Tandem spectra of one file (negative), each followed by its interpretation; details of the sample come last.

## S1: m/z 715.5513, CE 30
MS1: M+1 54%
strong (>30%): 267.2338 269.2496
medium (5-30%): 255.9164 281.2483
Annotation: Best ion formula, uncertain: C44H75O7-. RT = 1014 s

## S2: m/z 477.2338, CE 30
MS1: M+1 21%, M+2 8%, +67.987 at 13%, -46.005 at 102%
strong (>30%): 59.0138 [C2H3O2-]
medium (5-30%): 57.0348 [C3H5O-] 74.8995 113.0614 [C6H9O2-] 194.0845 205.8871
Annotation: Best ion formula, uncertain: C22H37O11-. A better scan would help confirm this. RT = 1014 s

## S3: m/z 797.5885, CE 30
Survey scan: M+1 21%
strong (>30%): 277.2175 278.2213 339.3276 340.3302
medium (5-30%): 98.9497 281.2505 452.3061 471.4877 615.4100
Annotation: [M-H]- of PE 40:3, C45H84NO8P. The selected precursor is its M+1 isotope peak. RT = 1014 s

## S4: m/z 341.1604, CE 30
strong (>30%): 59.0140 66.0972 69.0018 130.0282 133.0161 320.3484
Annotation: Composition C17H25O7-; not identified further. A better scan would help confirm this. The spectrum may be mixed. RT = 1014 s

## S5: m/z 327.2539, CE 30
strong (>30%): 59.0138 [C2H3O2-] 327.2521 [precursor]
medium (5-30%): 87.0090 [C3H3O3-] 113.0608 [C6H9O2-] 283.1936
Annotation: Best ion formula, uncertain: C19H35O4-. The spectrum may be mixed. RT = 1014 s

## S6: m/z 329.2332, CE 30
strong (>30%): 59.0139 [C2H3O2-] 87.0090 [C3H3O3-] 143.0716 [C7H11O3- loss of C11H22O2]
medium (5-30%): 81.0220 119.9124 138.1804 189.9231 223.1514 252.0126
Annotation: Best ion formula, uncertain: C18H33O5-. A better scan would help confirm this. The spectrum may be mixed. RT = 1014 s

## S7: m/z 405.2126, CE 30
strong (>30%): 59.0138 [C2H3O2-]
medium (5-30%): 87.0091 [C3H3O3-] 99.0455 [C5H7O2-] 175.8274
Annotation: Best ion formula, uncertain: C19H33O9-. The spectrum may be mixed. RT = 1014 s

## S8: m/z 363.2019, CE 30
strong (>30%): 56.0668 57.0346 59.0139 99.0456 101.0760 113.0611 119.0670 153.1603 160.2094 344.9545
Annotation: Best ion formula, uncertain: C17H31O8-. Much of the strong signal is not assigned to this ion. The spectrum may be mixed. RT = 1014 s

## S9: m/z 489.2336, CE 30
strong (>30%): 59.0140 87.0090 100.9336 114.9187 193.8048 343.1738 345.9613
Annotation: Best ion formula, uncertain: C23H37O11-. Another ion of the same compound would help confirm this. The spectrum may be mixed. RT = 1015 s

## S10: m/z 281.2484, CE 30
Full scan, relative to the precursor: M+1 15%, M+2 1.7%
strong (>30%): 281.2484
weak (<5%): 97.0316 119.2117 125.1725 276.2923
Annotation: Composition C18H33O2-; not identified further. Possibly formed in the source. RT = 1015 s

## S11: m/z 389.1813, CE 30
strong (>30%): 59.0138 [C2H3O2-]
weak (<5%): 58.0148 84.4200 150.2505 368.7108
Annotation: Composition C18H29O9-; not identified further. The spectrum may be mixed. RT = 1015 s

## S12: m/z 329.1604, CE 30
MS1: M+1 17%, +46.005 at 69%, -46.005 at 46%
strong (>30%): 59.0140 [C2H3O2-] 87.0090 [C3H3O3-] 113.0609 [C6H9O2-] 143.0715 [C7H11O3- loss of C9H14O4] 301.9975 329.1610 [precursor]
medium (5-30%): 57.0346 [C3H5O-] 239.2528
Annotation: Best ion formula, uncertain: C16H25O7-. A better scan would help confirm this. RT = 1015 s

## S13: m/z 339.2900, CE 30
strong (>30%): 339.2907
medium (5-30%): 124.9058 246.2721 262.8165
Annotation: Best ion formula, uncertain: C21H39O3-. The spectrum may be mixed. RT = 1016 s

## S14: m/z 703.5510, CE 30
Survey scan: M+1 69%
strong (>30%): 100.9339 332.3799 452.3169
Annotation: Best ion formula, uncertain: C43H75O7-. A better scan would help confirm this. Much of the strong signal is not assigned to this ion. RT = 1016 s

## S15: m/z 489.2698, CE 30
strong (>30%): 59.0141 [C2H3O2-] 87.0088 [C3H3O3-] 191.7778 244.7708 390.1048
Annotation: Best ion formula, uncertain: C24H41O10-. Another ion of the same compound would help confirm this. The spectrum may be mixed. RT = 1016 s

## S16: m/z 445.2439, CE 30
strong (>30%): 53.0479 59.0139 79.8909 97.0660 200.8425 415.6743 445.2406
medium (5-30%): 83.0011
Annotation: Composition C22H37O9-; not identified further. A better scan would help confirm this. The spectrum may be mixed. RT = 1016 s

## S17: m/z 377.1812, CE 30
strong (>30%): 57.0347 [C3H5O-] 59.0140 [C2H3O2-] 130.1099 174.1030 210.7766
Annotation: Best ion formula, uncertain: C17H29O9-. The spectrum may be mixed. RT = 1016 s

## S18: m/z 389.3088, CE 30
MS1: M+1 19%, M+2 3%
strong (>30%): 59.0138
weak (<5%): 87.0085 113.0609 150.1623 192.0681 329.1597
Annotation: Candidate ion formulas, none certain: C22H45O3S-, score 0.63. The first would be C22H46O3S as [M-H]-. RT = 1017 s

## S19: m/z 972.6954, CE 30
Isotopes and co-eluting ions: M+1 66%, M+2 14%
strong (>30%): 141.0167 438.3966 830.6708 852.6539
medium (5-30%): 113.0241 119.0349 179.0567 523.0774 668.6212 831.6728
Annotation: No confident match or formula. RT = 1017 s

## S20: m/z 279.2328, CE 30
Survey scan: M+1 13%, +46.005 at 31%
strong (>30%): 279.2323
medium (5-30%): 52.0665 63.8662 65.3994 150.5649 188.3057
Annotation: Best ion formula, uncertain: C18H31O2-. A better scan would help confirm this. RT = 1017 s

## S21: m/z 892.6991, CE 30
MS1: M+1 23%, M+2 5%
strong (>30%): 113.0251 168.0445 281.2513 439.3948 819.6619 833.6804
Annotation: Best ion formula, uncertain: C49H96NO12-. The selected precursor is its M+2 isotope peak. RT = 1017 s

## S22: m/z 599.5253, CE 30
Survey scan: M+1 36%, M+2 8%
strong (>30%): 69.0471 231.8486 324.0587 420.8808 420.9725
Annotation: Reads as inorganic or metal-containing ion. RT = 1017 s

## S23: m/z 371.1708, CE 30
strong (>30%): 59.0138 [C2H3O2-] 87.0088 [C3H3O3-] 126.5186 296.4459
medium (5-30%): 84.5015
Annotation: Composition C18H27O8-; not identified further. The spectrum may be mixed. RT = 1017 s

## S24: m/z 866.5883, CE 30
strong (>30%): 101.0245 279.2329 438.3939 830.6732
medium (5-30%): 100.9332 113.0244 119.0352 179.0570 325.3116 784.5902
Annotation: Unknown. The spectrum may be mixed. RT = 1017 s

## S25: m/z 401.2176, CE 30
strong (>30%): 59.0138 [C2H3O2-]
medium (5-30%): 114.9534 240.2862 302.2128
Annotation: Best ion formula, uncertain: C20H33O8-. The spectrum may be mixed. RT = 1017 s

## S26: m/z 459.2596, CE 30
strong (>30%): 57.0343 [C3H5O-] 59.0139 [C2H3O2-] 136.0367 214.2388 314.2958 406.3973
Annotation: Best ion formula, uncertain: C23H39O9-. A better scan would help confirm this. The spectrum may be mixed. RT = 1017 s

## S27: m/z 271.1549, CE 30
strong (>30%): 87.0090 [C3H3O3- loss of C11H20O2] 88.0576 271.1559 [precursor]
Annotation: Best ion formula, uncertain: C14H23O5-. A better scan would help confirm this. The spectrum may be mixed. RT = 1017 s

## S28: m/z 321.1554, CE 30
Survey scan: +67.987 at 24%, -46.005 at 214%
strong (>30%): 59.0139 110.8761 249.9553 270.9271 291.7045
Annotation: Composition C14H25O8-; not identified further. A better scan would help confirm this. Much of the strong signal is not assigned to this ion. RT = 1018 s

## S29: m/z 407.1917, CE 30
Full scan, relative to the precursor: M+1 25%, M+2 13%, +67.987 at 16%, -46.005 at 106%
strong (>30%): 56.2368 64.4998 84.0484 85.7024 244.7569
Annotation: Best ion formula, uncertain: C18H31O10-. A better scan would help confirm this. Much of the strong signal is not assigned to this ion. RT = 1018 s

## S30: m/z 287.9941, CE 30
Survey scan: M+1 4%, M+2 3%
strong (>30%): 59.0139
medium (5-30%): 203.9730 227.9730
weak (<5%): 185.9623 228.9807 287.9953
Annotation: Candidate ion formulas, none certain: C8H8N3O5P2-, score 0.54. The first would be C8H9N3O5P2 as [M-H]-. Under C8H8N3O5P2-: main product ions: 227.9730 C6H4N3O3P2-, 203.9730 C4H4N3O3P2-, 59.0139 C2H3O2-. Precursor loses C2H4O2 to 227.9730. RT = 1018 s

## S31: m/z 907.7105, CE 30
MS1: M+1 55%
strong (>30%): 168.0431 [C4H11NO4P-] 833.6755 [C46H94N2O8P- loss of C3H6O2]
medium (5-30%): 834.6802
weak (<5%): 122.9851
Annotation: Likely formula C47H97N2O8P ([M+CH3COO]-, ion C49H100N2O10P-). Class: Sphingolipids. RT = 1018 s

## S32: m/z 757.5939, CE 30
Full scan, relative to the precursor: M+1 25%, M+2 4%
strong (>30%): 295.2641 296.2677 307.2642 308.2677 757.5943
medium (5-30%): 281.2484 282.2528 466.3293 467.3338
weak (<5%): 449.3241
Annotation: [M-H]- of PE O-38:2, C43H84NO7P. The selected precursor is its M+1 isotope peak. RT = 1018 s

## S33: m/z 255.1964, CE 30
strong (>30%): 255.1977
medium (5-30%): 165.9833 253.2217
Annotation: Best ion formula, uncertain: C15H27O3-. A better scan would help confirm this. The spectrum may be mixed. RT = 1018 s

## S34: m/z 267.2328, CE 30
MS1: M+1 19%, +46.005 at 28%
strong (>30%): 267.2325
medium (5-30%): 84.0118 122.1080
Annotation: Composition C17H31O2-; not identified further. A better scan would help confirm this. RT = 1018 s

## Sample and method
Instrument: Thermo Orbitrap ID-X Tribrid
Run type: pooled QC
Method: negative mode lipidomics, C18
Run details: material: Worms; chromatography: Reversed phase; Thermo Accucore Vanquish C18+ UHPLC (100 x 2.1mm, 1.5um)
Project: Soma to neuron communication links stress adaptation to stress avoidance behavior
